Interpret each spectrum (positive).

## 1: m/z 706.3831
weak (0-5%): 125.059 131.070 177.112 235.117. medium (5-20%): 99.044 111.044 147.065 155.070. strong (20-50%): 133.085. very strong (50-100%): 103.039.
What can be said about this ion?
Formula candidates: C30H60NO17+ (score 0.80, explains 100%). Top candidate: [M+NH4]+ of C30H56O17. Assuming C30H60NO17+: fragments: 177.112 C8H17O4+, 155.070 C8H11O3+, 147.065 C6H11O4+, 133.085 C6H13O3+, 111.044 C6H7O2+, 103.039 C4H7O3+, 99.044 C5H7O2+. Observed at 255 s.

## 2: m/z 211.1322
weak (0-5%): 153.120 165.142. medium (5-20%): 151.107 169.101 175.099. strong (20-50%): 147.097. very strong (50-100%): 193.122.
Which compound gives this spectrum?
C12H19O3+; most likely C12H18O3 as [M+H]+. No structure assigned. Confidence 0.86. Observed at 263 s.
Annotated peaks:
m/z 193.122 C12H17O2+ (H2O lost)
Candidates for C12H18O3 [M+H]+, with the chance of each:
0.15 Jasmonic acid, CCC=CCC1C(=O)CCC1CC(=O)O
0.85 none of these

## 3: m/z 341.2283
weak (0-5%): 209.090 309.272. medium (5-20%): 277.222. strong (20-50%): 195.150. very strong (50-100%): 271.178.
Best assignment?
No annotation. Observed at 252 s.

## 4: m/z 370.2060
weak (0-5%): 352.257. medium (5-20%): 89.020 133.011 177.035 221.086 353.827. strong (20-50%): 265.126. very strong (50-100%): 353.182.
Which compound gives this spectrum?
Mass differences fit NH3 to 353.182. Formula candidates: C15H32NO9+ (score 0.60, explains 50%). Top candidate: [M+NH4]+ of C15H28O9. Assuming C15H32NO9+: fragments: 353.182 C15H29O9+, 265.126 C11H21O7+. Observed at 257 s.

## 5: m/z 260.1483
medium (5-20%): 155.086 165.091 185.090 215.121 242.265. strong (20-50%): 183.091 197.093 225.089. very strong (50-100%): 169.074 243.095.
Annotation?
Composition C12H22NO5+; not identified further. A better scan would help confirm this. Much of the strong signal is not assigned to this ion. Observed at 258 s.

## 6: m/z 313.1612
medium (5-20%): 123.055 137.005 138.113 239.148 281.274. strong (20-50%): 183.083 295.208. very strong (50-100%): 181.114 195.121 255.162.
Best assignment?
Ion formula probably C14H26NaO6+. A better scan would help confirm this. Much of the strong signal is not assigned to this ion. Observed at 269 s.

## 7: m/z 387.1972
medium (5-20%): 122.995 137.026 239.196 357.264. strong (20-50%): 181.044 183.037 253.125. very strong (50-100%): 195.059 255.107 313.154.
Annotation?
Ion formula probably C17H32NaO8+. A better scan would help confirm this. Much of the strong signal is not assigned to this ion. Observed at 268 s.

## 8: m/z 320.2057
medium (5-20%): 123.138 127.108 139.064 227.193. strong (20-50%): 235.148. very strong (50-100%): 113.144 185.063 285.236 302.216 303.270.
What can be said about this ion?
Composition C15H30NO6+; not identified further. A better scan would help confirm this. Much of the strong signal is not assigned to this ion. Observed at 266 s.

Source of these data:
Sample origin: Homo sapiens
Acquired on: LTQ Orbitrap Velos
This injection: time: 24 h; treatment: icMERS-CoV infection; method: lipidomics LC-MS/MS positive mode, HSS T3 column, LTQ Orbitrap Velos; material: primary human airway epithelial cells
Study: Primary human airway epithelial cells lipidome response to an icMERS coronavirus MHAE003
